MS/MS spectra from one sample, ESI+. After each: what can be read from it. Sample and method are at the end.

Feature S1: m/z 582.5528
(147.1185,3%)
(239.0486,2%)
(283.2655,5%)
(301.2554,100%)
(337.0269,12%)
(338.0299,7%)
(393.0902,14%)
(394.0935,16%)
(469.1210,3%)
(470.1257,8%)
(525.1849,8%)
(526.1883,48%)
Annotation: Ion formula probably C36H72NO4+. Estimated probability 0.51. RT = 33.3 min.
Peak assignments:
- m/z 283.2655 C18H35O2+
- m/z 301.2554 C21H33O+

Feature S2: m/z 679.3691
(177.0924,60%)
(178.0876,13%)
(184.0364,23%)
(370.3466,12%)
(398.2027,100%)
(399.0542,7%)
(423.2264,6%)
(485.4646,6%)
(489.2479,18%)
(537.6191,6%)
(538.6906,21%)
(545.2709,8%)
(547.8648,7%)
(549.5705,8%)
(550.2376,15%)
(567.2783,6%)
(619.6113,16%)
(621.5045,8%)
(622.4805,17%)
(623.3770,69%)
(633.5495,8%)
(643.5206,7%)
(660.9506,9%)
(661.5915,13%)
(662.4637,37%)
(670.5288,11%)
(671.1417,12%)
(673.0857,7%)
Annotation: Ranked ion formulas (unconfirmed): C43H51O7+ (49% of fragment height). RT = 33.5 min

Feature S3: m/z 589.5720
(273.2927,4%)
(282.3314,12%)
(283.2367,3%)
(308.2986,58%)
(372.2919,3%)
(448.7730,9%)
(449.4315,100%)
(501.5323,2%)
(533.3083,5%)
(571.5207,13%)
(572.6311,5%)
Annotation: [M+H]+ of C38H72N2O2; a weak lead is Ethylene dioleamide, CCCCCCCCC=CCCCCCCCC(=O)NCCNC(=O)CCCCCCCC=CCCCCCCCC or something close to it. Estimated probability 0.58. RT = 33.8 min.
Structure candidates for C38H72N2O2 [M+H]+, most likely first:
- Ethylene dioleamide, CCCCCCCCC=CCCCCCCCC(=O)NCCNC(=O)CCCCCCCC=CCCCCCCCC: 32%
- something else: 68%
Peak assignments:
- m/z 273.2927 C16H37N2O+
- m/z 308.2986 C20H38NO+

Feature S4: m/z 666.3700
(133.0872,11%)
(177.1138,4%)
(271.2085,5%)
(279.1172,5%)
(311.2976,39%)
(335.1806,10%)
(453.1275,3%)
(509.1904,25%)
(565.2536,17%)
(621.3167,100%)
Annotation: Precursor loses C2H7N to 621.3167. Ranked ion formulas (unconfirmed): C38H52NO9+ (100% of fragment height); C31H56NO14+ (100% of fragment height). RT = 33.8 min

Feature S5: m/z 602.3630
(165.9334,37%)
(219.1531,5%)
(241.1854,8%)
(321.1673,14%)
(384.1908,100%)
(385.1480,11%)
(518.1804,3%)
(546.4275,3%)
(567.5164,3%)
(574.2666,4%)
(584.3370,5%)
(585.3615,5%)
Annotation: [M+Na]+ of C34H49N3O5, probably Cn1c(=O)n(Cc2cc(C(C)(C)C)c(O)c(C(C)(C)C)c2)c(=O)n(Cc2cc(C(C)(C)C)c(O)c(C(C)(C)C)c2)c1=O. Likely class: Benzene and substituted derivatives. This scan alone may not settle the call. Estimated probability 0.73. RT = 34.4 min.
Structure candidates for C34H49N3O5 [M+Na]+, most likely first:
- Cn1c(=O)n(Cc2cc(C(C)(C)C)c(O)c(C(C)(C)C)c2)c(=O)n(Cc2cc(C(C)(C)C)c(O)c(C(C)(C)C)c2)c1=O: 73%
- something else: 27%
Peak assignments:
- m/z 219.1531 C13H19N2O+
- m/z 384.1908 C19H27N3NaO4+
- m/z 385.1480 C23H22NaO4+

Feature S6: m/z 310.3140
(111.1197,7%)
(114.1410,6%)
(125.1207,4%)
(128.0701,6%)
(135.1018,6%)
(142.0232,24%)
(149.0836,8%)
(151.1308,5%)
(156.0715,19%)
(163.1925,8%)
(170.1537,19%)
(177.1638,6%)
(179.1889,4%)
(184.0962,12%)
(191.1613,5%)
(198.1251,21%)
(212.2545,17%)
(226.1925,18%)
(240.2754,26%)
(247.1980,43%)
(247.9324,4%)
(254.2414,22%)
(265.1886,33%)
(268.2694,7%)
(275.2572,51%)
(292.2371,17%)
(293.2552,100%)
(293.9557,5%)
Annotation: Ion formula probably C20H40NO+. This ion alone may not settle the call. Some main peaks are unassigned, so the spectrum may be mixed. RT = 36.3 min

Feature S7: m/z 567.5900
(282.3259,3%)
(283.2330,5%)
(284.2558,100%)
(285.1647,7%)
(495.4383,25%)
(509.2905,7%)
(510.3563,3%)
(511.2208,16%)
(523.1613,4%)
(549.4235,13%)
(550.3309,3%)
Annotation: Ranked ion formulas (unconfirmed): C36H75N2O2+ (35% of fragment height). RT = 37.6 min

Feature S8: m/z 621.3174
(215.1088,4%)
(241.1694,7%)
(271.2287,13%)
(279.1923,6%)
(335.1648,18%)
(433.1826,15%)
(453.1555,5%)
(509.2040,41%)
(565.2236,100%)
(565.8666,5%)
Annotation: The ion is C33H51O7P2+. This scan alone may not settle the call. Some main peaks are unassigned, so the spectrum may be mixed. RT = 38.1 min

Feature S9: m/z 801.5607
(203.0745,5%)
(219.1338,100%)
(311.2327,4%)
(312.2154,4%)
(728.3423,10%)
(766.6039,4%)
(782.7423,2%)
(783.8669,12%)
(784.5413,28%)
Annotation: Likely formula C48H69N3O6 ([M+NH4]+, ion C48H73N4O6+). This ion alone may not settle the call. Estimated probability 0.70. RT = 38.4 min.
Peak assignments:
- m/z 219.1338 C9H19N2O4+
- m/z 784.5413 C48H70N3O6+ (loss of NH3)

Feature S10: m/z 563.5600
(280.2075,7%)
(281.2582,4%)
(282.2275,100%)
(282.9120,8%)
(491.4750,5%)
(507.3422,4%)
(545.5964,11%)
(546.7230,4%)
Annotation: Ion formula probably C36H71N2O2+. This scan alone may not settle the call. RT = 38.5 min

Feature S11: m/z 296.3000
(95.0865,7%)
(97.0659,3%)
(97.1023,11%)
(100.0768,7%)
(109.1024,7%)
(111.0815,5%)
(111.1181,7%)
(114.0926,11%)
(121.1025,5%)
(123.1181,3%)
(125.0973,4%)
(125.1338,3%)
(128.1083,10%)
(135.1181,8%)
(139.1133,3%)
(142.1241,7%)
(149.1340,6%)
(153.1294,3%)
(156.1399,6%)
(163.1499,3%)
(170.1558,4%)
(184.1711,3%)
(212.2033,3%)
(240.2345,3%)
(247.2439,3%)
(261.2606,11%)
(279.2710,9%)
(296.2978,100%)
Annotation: Probably FA 19:1 amide, C19H37NO, as [M+H]+. Estimated probability 0.78. RT = 39.0 min.
Peak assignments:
- m/z 95.0865 C7H11+
- m/z 97.0659 C6H9O+
- m/z 97.1023 C7H13+
- m/z 100.0768 C5H10NO+
- m/z 109.1024 C8H13+
- m/z 111.0815 C7H11O+
- m/z 111.1181 C8H15+
- m/z 114.0926 C6H12NO+
- m/z 121.1025 C9H13+
- m/z 123.1181 C9H15+
- m/z 125.0973 C8H13O+
- m/z 125.1338 C9H17+
- m/z 128.1083 C7H14NO+
- m/z 135.1181 C10H15+
- m/z 139.1133 C9H15O+
- m/z 142.1241 C8H16NO+
- m/z 149.1340 C11H17+
- m/z 153.1294 C10H17O+
- m/z 156.1399 C9H18NO+
- m/z 170.1558 C10H20NO+
- m/z 184.1711 C11H22NO+
- m/z 212.2033 C13H26NO+ (loss of C6H12)
- m/z 240.2345 C15H30NO+ (loss of C4H8)
- m/z 247.2439 C18H31+ (loss of CH7NO)
- m/z 261.2606 C19H33+ (loss of H2O + NH3)
- m/z 279.2710 C19H35O+ (loss of NH3)
- m/z 296.2978 C19H38NO+ (precursor)

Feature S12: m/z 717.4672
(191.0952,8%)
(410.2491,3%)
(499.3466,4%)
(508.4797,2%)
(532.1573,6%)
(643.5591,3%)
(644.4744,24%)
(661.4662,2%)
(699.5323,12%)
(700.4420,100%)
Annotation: Precursor loses NH3 to 700.4420. Ranked ion formulas (unconfirmed): C35H65N4O11+ (67% of fragment height); C42H61N4O6+ (63% of fragment height). RT = 39.0 min

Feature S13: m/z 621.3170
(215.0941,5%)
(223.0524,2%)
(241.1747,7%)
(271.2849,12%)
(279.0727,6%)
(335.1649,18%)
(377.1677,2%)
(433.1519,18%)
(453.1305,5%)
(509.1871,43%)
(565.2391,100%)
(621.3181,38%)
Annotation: The ion is C33H51O7P2+. This scan alone may not settle the call. RT = 39.2 min

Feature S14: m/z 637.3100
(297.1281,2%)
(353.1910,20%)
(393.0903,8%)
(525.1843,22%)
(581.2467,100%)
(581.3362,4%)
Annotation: Precursor loses C4H8 to 581.2467. Ranked ion formulas (unconfirmed): C33H51O8P2+ (100% of fragment height). RT = 39.3 min

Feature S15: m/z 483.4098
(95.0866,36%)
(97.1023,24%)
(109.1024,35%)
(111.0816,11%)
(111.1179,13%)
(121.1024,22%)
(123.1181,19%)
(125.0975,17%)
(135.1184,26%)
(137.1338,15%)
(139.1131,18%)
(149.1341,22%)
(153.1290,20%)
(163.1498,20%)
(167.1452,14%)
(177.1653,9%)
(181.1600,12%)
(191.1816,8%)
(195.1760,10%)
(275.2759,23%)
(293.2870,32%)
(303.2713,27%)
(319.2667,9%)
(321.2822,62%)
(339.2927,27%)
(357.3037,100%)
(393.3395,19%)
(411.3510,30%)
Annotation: By mass alone: 111.1179 C8H15+, 97.1023 C7H13+. Ranked ion formulas (unconfirmed): C29H55O5+ (95% of fragment height). RT = 39.9 min

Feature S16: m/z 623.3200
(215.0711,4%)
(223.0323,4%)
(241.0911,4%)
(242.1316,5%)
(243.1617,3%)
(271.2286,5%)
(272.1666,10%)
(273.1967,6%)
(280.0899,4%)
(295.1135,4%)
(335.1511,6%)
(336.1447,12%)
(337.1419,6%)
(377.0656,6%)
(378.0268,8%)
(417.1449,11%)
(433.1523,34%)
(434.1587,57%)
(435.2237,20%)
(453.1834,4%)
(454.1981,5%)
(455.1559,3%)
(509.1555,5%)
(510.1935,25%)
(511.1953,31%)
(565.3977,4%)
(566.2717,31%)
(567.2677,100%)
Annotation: Ion formula probably C33H51O7P2+. The selected precursor is its M+2 isotope peak. Estimated probability 0.51. RT = 40.3 min

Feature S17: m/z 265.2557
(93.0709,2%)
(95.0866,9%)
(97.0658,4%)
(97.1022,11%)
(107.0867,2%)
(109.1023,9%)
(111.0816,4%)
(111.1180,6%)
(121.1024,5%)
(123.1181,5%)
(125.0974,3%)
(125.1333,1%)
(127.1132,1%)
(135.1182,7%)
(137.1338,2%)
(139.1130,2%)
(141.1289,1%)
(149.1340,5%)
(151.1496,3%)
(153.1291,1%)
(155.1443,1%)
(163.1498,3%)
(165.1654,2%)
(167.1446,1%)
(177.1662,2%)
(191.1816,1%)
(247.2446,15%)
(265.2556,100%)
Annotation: The ion is C18H33O+. Estimated probability 1.00. RT = 40.5 min.
Peak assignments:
- m/z 93.0709 C7H9+
- m/z 95.0866 C7H11+
- m/z 97.0658 C6H9O+
- m/z 97.1022 C7H13+
- m/z 107.0867 C8H11+
- m/z 109.1023 C8H13+
- m/z 111.0816 C7H11O+
- m/z 111.1180 C8H15+
- m/z 121.1024 C9H13+
- m/z 123.1181 C9H15+
- m/z 125.0974 C8H13O+
- m/z 125.1333 C9H17+
- m/z 127.1132 C8H15O+
- m/z 135.1182 C10H15+
- m/z 137.1338 C10H17+
- m/z 139.1130 C9H15O+
- m/z 141.1289 C9H17O+
- m/z 149.1340 C11H17+
- m/z 151.1496 C11H19+
- m/z 153.1291 C10H17O+
- m/z 155.1443 C10H19O+
- m/z 163.1498 C12H19+
- m/z 165.1654 C12H21+
- m/z 167.1446 C11H19O+ (loss of C7H14)
- m/z 177.1662 C13H21+ (loss of C5H12O)
- m/z 191.1816 C14H23+ (loss of C4H10O)
- m/z 247.2446 C18H31+ (loss of H2O)
- m/z 265.2556 C18H33O+ (precursor)

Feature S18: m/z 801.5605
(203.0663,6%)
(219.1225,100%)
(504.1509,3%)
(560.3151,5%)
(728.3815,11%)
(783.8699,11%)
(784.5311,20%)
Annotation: Ion formula probably C48H73N4O6+. This ion alone may not settle the call. Estimated probability 0.68. RT = 40.6 min.
Peak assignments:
- m/z 203.0663 C7H11N2O5+
- m/z 560.3151 C33H42N3O5+
- m/z 784.5311 C48H70N3O6+ (loss of NH3)

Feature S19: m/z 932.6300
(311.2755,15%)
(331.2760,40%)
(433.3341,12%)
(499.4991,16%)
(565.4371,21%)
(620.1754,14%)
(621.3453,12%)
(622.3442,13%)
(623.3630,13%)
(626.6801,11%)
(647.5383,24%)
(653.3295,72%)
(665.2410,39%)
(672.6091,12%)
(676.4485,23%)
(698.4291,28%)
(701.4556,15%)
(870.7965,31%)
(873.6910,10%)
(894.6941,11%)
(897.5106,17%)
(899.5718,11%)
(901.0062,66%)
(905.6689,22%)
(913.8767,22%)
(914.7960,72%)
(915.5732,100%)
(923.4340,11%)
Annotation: Ion formula probably C49H91NO13P+. RT = 41.5 min

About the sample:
Species: Mus musculus
MS platform: LTQ Orbitrap Velos
Preparation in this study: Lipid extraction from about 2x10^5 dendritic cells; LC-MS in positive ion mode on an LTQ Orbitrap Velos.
Study design: Lipidomics of mouse dendritic cells infected with wild-type West Nile virus (NY strain), compared with mock-inoculated and untreated cells. Cells were sampled over a time course from 0 to 24 hours with two biological replicates per condition.
Sample: treatment: West Nile virus wild type (WNV-NY); method: lipidomics, positive mode, LTQ Orbitrap Velos; time: 12 h; material: dendritic cells
Title: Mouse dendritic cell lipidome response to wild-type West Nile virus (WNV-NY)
